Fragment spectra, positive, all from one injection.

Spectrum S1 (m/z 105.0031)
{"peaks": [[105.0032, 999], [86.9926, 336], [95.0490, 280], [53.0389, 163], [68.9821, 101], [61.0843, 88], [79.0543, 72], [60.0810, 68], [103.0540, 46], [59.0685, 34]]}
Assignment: Losses from the precursor: H2O to 86.9926, 2 H2O to 68.9821. It comes off at 146 s.

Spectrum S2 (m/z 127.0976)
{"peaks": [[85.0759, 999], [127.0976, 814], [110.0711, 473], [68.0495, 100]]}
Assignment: Likely formula C5H10N4 ([M+H]+, ion C5H11N4+). Class: Organonitrogen compounds. Confidence 0.87. It comes off at 146 s.
Candidates for C5H10N4 [M+H]+, with the chance of each: 2-(3-cyanopropyl)guanidine, N#CCCCN=C(N)N (0.49); 5,6-dihydro-1H-pyridazine-2-carboximidamide, N=C(N)N1C=CCCN1 (0.04); none of these (0.47)
Peak assignments: 68.0495 = C4H6N+ loss of CH5N3; 85.0759 = C4H9N2+ loss of CH2N2; 110.0711 = C5H8N3+ loss of NH3; 127.0976 = C5H11N4+ (precursor)

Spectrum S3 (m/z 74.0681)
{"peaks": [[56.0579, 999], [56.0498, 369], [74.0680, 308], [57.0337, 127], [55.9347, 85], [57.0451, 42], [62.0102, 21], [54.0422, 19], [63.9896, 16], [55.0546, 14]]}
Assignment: Ion formula C4H9O+; adduct and structure open. What was isolated is the M+1 isotope of that ion. It comes off at 146 s.

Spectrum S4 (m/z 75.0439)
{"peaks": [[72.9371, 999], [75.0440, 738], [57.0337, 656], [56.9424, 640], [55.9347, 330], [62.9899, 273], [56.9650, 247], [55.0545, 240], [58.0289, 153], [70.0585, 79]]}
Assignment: Likely formula C3H6O2 ([M+H]+, ion C3H7O2+). Much of the strong signal is not assigned to this ion. It comes off at 147 s.

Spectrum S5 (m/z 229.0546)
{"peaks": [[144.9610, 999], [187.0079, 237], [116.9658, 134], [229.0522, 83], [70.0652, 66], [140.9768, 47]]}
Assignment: Losses from the precursor: C3H6 to 187.0079. It comes off at 147 s.

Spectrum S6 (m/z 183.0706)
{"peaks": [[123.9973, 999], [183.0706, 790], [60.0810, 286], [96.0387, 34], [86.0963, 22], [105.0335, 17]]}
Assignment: Tentative composition C6H14ClN2O2+. What was isolated is the M+2 isotope of that ion. It comes off at 147 s.

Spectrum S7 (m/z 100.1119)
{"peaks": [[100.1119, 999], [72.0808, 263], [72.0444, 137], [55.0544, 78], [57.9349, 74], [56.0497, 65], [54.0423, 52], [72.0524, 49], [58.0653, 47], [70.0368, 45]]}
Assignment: Likely formula C6H13N ([M+H]+, ion C6H14N+). It comes off at 148 s.

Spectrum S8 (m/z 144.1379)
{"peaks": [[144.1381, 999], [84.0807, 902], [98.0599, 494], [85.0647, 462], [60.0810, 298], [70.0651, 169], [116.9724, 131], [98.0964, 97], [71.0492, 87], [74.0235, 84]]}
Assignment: Likely formula C8H17NO ([M+H]+, ion C8H18NO+). A better scan would help confirm this. Confidence 0.84. It comes off at 148 s.
Peak assignments: 60.0810 = C3H10N+ loss of C5H8O; 70.0651 = C4H8N+ loss of C4H10O; 71.0492 = C4H7O+ loss of C4H11N; 84.0807 = C5H10N+ loss of C3H8O; 85.0647 = C5H9O+ loss of C3H9N; 98.0964 = C6H12N+ loss of C2H6O; 144.1381 = C8H18NO+ (precursor)

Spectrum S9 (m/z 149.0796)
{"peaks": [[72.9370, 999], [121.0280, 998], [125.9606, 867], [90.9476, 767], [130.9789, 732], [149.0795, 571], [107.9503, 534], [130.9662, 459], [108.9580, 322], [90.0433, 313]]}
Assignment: Ion formula C5H10N4Na+; adduct and structure open. This ion alone may not settle the call. It comes off at 148 s.

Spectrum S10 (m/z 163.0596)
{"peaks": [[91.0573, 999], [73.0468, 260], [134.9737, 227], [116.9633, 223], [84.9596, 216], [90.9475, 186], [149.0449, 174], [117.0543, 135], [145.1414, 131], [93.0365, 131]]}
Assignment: Tentative composition C6H11O5+. Much of the strong signal is not assigned to this ion. It comes off at 149 s.

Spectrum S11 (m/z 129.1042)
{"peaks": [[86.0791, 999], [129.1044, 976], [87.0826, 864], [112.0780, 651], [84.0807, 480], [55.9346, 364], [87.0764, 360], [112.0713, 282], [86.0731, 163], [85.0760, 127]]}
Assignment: Tentative composition C5H11N4+. What was isolated is the M+2 isotope of that ion. It comes off at 149 s.

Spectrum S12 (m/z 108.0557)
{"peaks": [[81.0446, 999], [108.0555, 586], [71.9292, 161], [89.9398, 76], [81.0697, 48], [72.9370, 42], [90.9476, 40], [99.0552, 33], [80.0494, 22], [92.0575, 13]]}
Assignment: Likely formula C5H5N3 ([M+H]+, ion C5H6N3+). Confidence 0.89. It comes off at 149 s.
Candidates for C5H5N3 [M+H]+, with the chance of each: 2-(1H-pyrazol-5-yl)acetonitrile, N#CCc1ccn[nH]1 (0.07); 2-(1H-imidazol-5-yl)acetonitrile, N#CCc1cnc[nH]1 (0.07); none of these (0.86)
Peak assignments: 81.0446 = C4H5N2+ loss of HCN; 108.0555 = C5H6N3+ (precursor)

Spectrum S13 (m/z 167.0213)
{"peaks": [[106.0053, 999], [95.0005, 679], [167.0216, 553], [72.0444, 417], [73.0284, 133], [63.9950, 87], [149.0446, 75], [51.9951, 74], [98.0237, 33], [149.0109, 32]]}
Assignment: Tentative composition C4H8ClN2O3+. Confidence 0.66. It comes off at 149 s.
Candidates for C4H7ClN2O3 [M+H]+, with the chance of each: O=C(O)CCNC(=O)NCl (in silico) (0.12); none of these (0.88)
Peak assignments: 63.9950 = CH3ClN+ loss of C3H5NO3; 72.0444 = C3H6NO+ loss of CH2ClNO2; 73.0284 = C3H5O2+ loss of CH3ClN2O; 106.0053 = C3H5ClNO+ loss of CH3NO2; 167.0216 = C4H8ClN2O3+ (precursor)

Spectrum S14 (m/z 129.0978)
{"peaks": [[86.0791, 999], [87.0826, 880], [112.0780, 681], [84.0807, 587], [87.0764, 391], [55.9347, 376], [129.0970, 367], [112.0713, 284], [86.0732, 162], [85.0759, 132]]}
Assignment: Losses from the precursor: NH3 to 112.0713. It comes off at 149 s.

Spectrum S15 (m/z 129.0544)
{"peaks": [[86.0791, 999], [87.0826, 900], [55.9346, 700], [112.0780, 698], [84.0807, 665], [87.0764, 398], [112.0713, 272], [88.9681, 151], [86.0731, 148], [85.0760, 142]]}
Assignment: No annotation. It comes off at 150 s.

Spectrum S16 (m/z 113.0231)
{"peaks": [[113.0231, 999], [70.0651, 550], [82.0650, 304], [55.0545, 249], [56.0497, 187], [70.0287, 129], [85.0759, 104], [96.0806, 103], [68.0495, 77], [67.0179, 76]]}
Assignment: Losses from the precursor: CH2O2 to 67.0179. Small ions: 67.0179 C4H3O+. It comes off at 151 s.

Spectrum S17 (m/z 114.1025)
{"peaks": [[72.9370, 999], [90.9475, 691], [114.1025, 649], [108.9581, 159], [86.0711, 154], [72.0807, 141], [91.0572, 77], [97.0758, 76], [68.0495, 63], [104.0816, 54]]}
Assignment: Tentative composition C5H12N3+. It comes off at 151 s.

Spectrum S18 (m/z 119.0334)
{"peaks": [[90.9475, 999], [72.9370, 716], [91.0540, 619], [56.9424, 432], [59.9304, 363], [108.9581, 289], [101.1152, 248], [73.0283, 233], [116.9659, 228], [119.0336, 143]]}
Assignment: Likely formula C4H6O4 ([M+H]+, ion C4H7O4+). Much of the strong signal is not assigned to this ion. It comes off at 151 s.

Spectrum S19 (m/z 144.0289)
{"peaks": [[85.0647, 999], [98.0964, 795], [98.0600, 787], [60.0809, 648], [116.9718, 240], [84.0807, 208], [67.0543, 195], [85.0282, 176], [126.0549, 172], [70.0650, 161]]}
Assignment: Small ions: 85.0282 C4H5O2+. Often a marker: 85.0282 (the acylcarnitine marker); isomers are possible. It comes off at 152 s.

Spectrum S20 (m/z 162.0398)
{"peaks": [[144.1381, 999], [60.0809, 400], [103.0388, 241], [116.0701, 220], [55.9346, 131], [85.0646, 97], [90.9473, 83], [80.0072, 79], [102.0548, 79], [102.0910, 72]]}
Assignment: Small ions: 103.0388 C4H7O3+, 102.0548 C4H8NO2+. It comes off at 153 s.

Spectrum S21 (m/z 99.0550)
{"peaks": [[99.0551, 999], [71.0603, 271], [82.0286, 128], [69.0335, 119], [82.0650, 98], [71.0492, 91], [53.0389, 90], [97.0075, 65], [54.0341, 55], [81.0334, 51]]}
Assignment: Ion formula C4H7N2O+; adduct and structure open. It comes off at 153 s.

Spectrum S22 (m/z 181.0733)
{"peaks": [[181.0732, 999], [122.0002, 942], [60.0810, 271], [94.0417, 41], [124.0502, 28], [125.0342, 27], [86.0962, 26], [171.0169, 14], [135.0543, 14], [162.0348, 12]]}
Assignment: [M]+ of C6H14ClN2O2, probably 2-(chlorocarbamoyloxy)ethyl-trimethylazanium, C[N+](C)(C)CCOC(=O)NCl. Confidence 0.75. It comes off at 154 s.
Candidates for C6H14ClN2O2 [M]+, with the chance of each: 2-(chlorocarbamoyloxy)ethyl-trimethylazanium, C[N+](C)(C)CCOC(=O)NCl (0.75); none of these (0.25)
Peak assignments: 60.0810 = C3H10N+ protonated trimethylamine; 94.0417 = C3H9ClN+ loss of C3H5NO2; 122.0002 = C3H5ClNO2+ loss of C3H9N; 181.0732 = C6H14ClN2O2+ (precursor)

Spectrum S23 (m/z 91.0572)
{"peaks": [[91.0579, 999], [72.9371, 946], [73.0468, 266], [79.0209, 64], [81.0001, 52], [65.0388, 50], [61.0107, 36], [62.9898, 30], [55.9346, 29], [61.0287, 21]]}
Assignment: Losses from the precursor: H2O to 73.0468. It comes off at 154 s.

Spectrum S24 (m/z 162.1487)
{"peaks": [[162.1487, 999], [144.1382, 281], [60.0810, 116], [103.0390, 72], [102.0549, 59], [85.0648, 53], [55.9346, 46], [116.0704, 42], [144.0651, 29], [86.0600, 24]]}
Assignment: Tentative composition C8H20NO2+. Confidence 0.66. It comes off at 154 s.
Peak assignments: 60.0810 = C3H10N+ loss of C5H10O2; 85.0648 = C5H9O+ loss of C3H11NO; 86.0600 = C4H8NO+ loss of C4H12O; 144.1382 = C8H18NO+ loss of H2O; 162.1487 = C8H20NO2+ (precursor)

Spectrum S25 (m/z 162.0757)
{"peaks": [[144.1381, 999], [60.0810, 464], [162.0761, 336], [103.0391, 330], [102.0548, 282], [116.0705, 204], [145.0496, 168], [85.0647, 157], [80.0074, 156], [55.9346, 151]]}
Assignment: Likely formula C6H11NO4 ([M+H]+, ion C6H12NO4+). Class: Carboxylic acids and derivatives. Confidence 0.83. It comes off at 154 s.
Candidates for C6H11NO4 [M+H]+, with the chance of each: N-acetyl-threonine, CC(=O)NC(C(=O)O)C(C)O (0.06); O-acetyl-threonine, CC(=O)OC(C)C(N)C(=O)O (0.05); O-Acetyl-L-homoserine, CC(=O)OCCC(N)C(=O)O (0.03); none of these (0.86)
Peak assignments: 60.0810 = C3H10N+ loss of C3H2O4; 85.0647 = C5H9O+ loss of CH3NO3; 102.0548 = C4H8NO2+ loss of C2H4O2; 103.0391 = C4H7O3+ loss of C2H5NO; 116.0705 = C5H10NO2+ loss of CH2O2; 145.0496 = C6H9O4+ loss of NH3; 162.0761 = C6H12NO4+ (precursor)

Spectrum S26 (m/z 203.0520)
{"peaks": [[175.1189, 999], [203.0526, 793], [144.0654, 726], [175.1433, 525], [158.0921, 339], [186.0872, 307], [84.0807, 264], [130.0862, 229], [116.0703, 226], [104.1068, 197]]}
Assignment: No confident match or formula. It comes off at 155 s.

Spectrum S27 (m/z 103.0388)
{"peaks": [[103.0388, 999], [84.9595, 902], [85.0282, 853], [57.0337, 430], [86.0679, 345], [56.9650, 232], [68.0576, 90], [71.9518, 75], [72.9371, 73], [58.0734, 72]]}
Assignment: Likely formula C4H6O3 ([M+H]+, ion C4H7O3+). It comes off at 155 s.

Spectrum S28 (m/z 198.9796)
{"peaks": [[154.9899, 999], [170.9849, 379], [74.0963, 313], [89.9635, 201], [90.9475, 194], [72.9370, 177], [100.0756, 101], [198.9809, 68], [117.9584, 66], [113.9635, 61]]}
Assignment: Reads as inorganic or metal-containing ion. Confidence 0.80. It comes off at 156 s.

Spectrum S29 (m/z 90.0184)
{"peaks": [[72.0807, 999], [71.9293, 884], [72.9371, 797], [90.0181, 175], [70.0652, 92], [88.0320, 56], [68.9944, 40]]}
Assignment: Tentative composition C2H4NO3+. Much of the strong signal is not assigned to this ion. It comes off at 156 s.

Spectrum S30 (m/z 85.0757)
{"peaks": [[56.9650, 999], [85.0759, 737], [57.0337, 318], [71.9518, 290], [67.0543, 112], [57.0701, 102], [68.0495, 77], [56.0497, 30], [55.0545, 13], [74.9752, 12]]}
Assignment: Small ions: 68.0495 C4H6N+, 57.0701 C4H9+. It comes off at 156 s.

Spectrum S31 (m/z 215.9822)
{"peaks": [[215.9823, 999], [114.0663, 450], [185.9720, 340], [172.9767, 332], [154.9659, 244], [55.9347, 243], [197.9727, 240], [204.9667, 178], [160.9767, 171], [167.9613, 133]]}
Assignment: Reads as inorganic or metal-containing ion. Confidence 0.80. It comes off at 156 s.

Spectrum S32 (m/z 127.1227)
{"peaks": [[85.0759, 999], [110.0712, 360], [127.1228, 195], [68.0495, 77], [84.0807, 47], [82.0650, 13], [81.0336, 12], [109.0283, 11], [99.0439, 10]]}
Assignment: [M+H]+ of C7H14N2, probably N,N'-Diisopropylcarbodiimide, CC(C)N=C=NC(C)C. Class: Organonitrogen compounds. Confidence 0.72. It comes off at 157 s.
Candidates for C7H14N2 [M+H]+, with the chance of each: N,N'-Diisopropylcarbodiimide, CC(C)N=C=NC(C)C (0.72); none of these (0.28)
Peak assignments: 68.0495 = C4H6N+ loss of C3H9N; 84.0807 = C5H10N+ loss of C2H5N; 85.0759 = C4H9N2+ loss of C3H6; 127.1228 = C7H15N2+ (precursor)

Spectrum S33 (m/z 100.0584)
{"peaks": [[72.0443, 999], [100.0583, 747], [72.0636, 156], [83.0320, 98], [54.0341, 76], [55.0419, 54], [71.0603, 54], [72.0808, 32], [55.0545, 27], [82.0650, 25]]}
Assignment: Ion formula C4H7N2O+; adduct and structure open. What was isolated is the M+1 isotope of that ion. Confidence 0.95. It comes off at 157 s.

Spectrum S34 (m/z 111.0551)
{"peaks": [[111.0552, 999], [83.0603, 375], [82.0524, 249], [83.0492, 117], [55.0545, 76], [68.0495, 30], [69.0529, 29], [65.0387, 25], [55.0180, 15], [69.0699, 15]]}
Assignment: [M+H]+ of C5H6N2O, probably Imidazole-4-acetaldehyde, O=CCc1c[nH]cn1. Class: Azoles. Confidence 0.72. It comes off at 158 s.
Candidates for C5H6N2O [M+H]+, with the chance of each: Imidazole-4-acetaldehyde, O=CCc1c[nH]cn1 (0.72); none of these (0.28)
Peak assignments: 55.0180 = C3H3O+ loss of C2H4N2; 55.0545 = C4H7+ loss of CN2O; 68.0495 = C4H6N+ loss of HNCO; 83.0603 = C4H7N2+ loss of CO; 111.0552 = C5H7N2O+ (precursor)

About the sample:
Organism or sample type: Homo sapiens
Run details: method: LC-MS/MS positive, data-dependent MS2 setting IE2; material: serum (reference material SRM 909c)
Dataset: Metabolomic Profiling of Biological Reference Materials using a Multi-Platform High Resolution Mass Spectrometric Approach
Keywords: Metabolomics, Biofluid
